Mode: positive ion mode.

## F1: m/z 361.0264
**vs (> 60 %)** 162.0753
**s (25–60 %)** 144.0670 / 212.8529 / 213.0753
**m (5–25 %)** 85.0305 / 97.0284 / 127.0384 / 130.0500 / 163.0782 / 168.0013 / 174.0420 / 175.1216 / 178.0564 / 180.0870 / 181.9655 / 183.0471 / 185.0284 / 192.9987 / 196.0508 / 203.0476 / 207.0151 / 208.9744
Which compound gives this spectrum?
Fragments with one fitting formula: 130.0500 C5H8NO3+, 97.0284 C5H5O2+. Elutes at 0.2 min.

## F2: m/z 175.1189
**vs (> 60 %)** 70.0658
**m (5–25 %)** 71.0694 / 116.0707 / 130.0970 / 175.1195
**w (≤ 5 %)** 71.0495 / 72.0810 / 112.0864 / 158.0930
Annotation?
Likely Arginine, NC(N)=NCCCC(N)C(=O)O (C6H14N4O2, [M+H]+). Class: Carboxylic acids and derivatives. Elutes at 0.2 min.
Candidates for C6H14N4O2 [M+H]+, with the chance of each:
Arginine, NC(N)=NCCCC(N)C(=O)O, p=85%
none of these, p=15%
Fragment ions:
70.0658 C4H8N+
116.0707 C5H10NO2+ loss of CH5N3
130.0970 C5H12N3O+ loss of CH3NO
175.1195 C6H15N4O2+ (precursor)

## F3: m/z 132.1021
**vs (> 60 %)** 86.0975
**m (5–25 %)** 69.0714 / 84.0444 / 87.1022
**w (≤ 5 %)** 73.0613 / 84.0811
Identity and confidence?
C6H14NO2+; most likely C6H13NO2 as [M+H]+. No structure assigned. Class: Carboxylic acids and derivatives. A better scan would help confirm this. Elutes at 0.4 min.
Candidates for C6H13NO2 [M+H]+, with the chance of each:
Isoleucine, CCC(C)C(N)C(=O)O, p=29%
Leucine, CC(C)CC(N)C(=O)O, p=8%
none of these, p=63%
Fragment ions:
84.0444 C4H6NO+ loss of C2H8O
84.0811 C5H10N+ loss of CH4O2
86.0975 C5H12N+ loss of CH2O2

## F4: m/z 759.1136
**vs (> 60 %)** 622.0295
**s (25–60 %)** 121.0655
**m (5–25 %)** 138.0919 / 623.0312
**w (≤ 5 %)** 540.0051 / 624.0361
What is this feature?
Fragments with one fitting formula: 138.0919 C8H12NO+, 121.0655 C8H9O+. Elutes at 0.5 min.

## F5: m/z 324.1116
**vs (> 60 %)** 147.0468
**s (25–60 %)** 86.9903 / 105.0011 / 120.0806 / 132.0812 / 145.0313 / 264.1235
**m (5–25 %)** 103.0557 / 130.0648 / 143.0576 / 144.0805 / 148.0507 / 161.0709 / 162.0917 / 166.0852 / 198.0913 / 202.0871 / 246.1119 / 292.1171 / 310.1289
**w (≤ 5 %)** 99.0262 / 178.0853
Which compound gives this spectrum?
Fragments with one fitting formula: 161.0709 C9H9N2O+, 132.0812 C9H10N+, 120.0806 C8H10N+. Commonly read as 120.0806 (phenylalanine immonium), though other structures fit. Elutes at 0.7 min.

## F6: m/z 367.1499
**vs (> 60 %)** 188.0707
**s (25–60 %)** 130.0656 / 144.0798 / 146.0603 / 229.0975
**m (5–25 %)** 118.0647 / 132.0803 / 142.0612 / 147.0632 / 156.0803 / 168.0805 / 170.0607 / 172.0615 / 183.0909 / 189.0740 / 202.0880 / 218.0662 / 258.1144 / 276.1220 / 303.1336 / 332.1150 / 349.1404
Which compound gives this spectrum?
Likely 1-beta-D-Glucopyranosyl-L-tryptophan, NC(Cc1cn(C2OC(CO)C(O)C(O)C2O)c2ccccc12)C(=O)O or a close isomer (C17H22N2O7, [M+H]+). Elutes at 1.5 min.
Candidates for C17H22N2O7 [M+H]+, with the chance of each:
Tryptophan 2-C-mannoside, NC(Cc1c(C2OC(CO)C(O)C(O)C2O)[nH]c2ccccc12)C(=O)O, p=30%
1-beta-D-Glucopyranosyl-L-tryptophan, NC(Cc1cn(C2OC(CO)C(O)C(O)C2O)c2ccccc12)C(=O)O, p=22%
O=C(O)C1Cc2c([nH]c3ccccc23)C(C(O)C(O)C(O)C(O)CO)N1, p=3%
none of these, p=45%
Fragment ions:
118.0647 C8H8N+
130.0656 C9H8N+
132.0803 C9H10N+
146.0603 C9H8NO+
156.0803 C11H10N+
168.0805 C12H10N+
170.0607 C11H8NO+
172.0615 C7H10NO4+
188.0707 C11H10NO2+
218.0662 C8H12NO6+
229.0975 C13H13N2O2+
303.1336 C16H19N2O4+ loss of CH2O2 + H2O
349.1404 C17H21N2O6+ loss of H2O

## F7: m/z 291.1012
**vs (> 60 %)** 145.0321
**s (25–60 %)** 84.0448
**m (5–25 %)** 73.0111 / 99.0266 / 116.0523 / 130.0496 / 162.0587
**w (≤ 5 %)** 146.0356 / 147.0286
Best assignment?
[M+H]+ of C11H18N2O5S; best candidate, uncertain: CC=CSCC(NC(=O)CCC(N)C(=O)O)C(=O)O. Elutes at 1.8 min.
Candidates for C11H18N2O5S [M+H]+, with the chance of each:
CC=CSCC(NC(=O)CCC(N)C(=O)O)C(=O)O, p=65%
none of these, p=35%
Fragment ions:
73.0111 C3H5S+
84.0448 C4H6NO+
99.0266 C5H7S+
116.0523 C5H10NS+
130.0496 C5H8NO3+
145.0321 C6H9O2S+
162.0587 C6H12NO2S+

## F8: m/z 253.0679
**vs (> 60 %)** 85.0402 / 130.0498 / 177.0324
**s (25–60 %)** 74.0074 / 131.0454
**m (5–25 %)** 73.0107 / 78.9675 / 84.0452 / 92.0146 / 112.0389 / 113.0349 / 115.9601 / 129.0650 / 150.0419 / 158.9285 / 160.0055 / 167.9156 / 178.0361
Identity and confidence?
Likely 2-[[2-amino-3-(propyldisulfanyl)propanoyl]amino]acetic acid, CCCSSCC(N)C(=O)NCC(=O)O or a close isomer (C8H16N2O3S2, [M+H]+). Elutes at 3.0 min.
Candidates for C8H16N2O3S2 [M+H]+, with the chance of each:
2-[[2-amino-3-(propyldisulfanyl)propanoyl]amino]acetic acid, CCCSSCC(N)C(=O)NCC(=O)O, p=71%
none of these, p=29%
Fragment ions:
73.0107 C3H5S+
78.9675 CH3S2+
84.0452 C4H6NO+
85.0402 C3H5N2O+
112.0389 C5H6NO2+
113.0349 C4H5N2O2+
130.0498 C5H8NO3+
131.0454 C4H7N2O3+
177.0324 C5H9N2O3S+ loss of C3H8S

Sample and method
Source given for the study: food metagenome
Instrument: maXis
Preparation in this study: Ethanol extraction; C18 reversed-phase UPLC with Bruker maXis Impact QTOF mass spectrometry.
Sample metadata: material: food; extract: ethanol; method: C18 RP-UPLC, Bruker maXis Impact QTOF
Data set: ONR - Human Diet - QTOF
